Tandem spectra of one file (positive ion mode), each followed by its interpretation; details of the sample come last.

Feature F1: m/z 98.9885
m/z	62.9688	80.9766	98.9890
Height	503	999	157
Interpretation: Likely inorganic or metal-containing ion. A better scan would help confirm this. It comes off at 2.4 min.

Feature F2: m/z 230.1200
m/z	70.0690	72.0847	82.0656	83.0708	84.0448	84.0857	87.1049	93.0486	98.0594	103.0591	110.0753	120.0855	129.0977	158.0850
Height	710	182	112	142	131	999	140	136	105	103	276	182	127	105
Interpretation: Best ion formula, uncertain: C14H16NO2+. The call may need more than this one scan. Much of the strong signal is not assigned to this ion. It comes off at 0.6 min.

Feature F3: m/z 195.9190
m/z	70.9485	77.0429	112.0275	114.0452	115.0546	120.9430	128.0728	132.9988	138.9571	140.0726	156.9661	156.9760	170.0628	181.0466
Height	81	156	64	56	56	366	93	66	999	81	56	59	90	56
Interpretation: Likely inorganic or metal-containing ion. It comes off at 3.1 min.

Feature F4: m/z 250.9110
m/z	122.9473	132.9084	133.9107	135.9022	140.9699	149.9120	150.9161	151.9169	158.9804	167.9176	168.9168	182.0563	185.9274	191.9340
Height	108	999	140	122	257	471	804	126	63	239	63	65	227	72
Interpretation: Likely inorganic or metal-containing ion. It comes off at 0.2 min.

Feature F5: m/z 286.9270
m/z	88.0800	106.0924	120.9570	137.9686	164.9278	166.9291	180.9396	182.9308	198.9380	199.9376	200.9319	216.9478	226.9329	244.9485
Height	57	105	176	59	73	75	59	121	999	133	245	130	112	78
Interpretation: Likely inorganic or metal-containing ion. It comes off at 0.0 min.

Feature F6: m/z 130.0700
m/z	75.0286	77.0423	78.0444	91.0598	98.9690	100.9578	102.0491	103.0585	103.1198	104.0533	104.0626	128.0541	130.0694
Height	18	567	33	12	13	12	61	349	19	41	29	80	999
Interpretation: Best ion formula, uncertain: C6H12NS+. A better scan would help confirm this. It comes off at 1.6 min.
Fragment ions: m/z 77.0423 C3H9S+ (loss of C3H3N); m/z 103.0585 C5H11S+ (loss of HCN); m/z 104.0533 C4H10NS+ (loss of C2H2); m/z 130.0694 precursor

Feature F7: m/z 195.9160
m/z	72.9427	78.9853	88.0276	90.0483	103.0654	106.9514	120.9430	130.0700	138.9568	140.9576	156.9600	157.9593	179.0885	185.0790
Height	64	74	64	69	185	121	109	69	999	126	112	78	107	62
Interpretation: Likely inorganic or metal-containing ion. A better scan would help confirm this. It comes off at 2.7 min.

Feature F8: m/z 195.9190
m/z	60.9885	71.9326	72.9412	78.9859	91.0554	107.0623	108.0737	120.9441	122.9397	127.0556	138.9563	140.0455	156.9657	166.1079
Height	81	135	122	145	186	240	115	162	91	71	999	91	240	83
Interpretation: Likely inorganic or metal-containing ion. A better scan would help confirm this. It comes off at 2.4 min.

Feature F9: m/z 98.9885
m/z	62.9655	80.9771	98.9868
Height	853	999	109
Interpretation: Likely inorganic or metal-containing ion. A better scan would help confirm this. It comes off at 2.3 min.

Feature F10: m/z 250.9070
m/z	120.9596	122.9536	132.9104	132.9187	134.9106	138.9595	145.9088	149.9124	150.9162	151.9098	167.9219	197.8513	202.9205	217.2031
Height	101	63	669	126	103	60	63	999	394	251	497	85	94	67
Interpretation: Likely inorganic or metal-containing ion. It comes off at 0.3 min.

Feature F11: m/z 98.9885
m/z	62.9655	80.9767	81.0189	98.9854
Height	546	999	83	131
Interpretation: Likely inorganic or metal-containing ion. It comes off at 2.2 min.

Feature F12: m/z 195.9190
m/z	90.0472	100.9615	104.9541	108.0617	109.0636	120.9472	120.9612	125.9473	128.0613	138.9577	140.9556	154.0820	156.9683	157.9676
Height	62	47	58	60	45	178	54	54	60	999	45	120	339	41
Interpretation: Likely inorganic or metal-containing ion. It comes off at 0.4 min.

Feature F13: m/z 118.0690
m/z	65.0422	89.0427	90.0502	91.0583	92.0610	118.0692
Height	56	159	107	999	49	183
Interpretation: Best ion formula, uncertain: C5H12NS+. A better scan would help confirm this. It comes off at 1.3 min.
Fragment ions: m/z 89.0427 C4H9S+ (loss of CH3N); m/z 91.0583 C4H11S+ (loss of HCN); m/z 118.0692 precursor

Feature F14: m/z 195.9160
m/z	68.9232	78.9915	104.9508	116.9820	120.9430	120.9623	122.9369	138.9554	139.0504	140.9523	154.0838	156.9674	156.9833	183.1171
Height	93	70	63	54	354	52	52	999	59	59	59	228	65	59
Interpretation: Likely inorganic or metal-containing ion. It comes off at 0.0 min.

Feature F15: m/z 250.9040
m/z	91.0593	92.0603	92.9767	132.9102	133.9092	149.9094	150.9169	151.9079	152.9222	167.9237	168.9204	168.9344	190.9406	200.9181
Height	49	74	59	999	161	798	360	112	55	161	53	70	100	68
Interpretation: Likely inorganic or metal-containing ion. It comes off at 0.3 min.
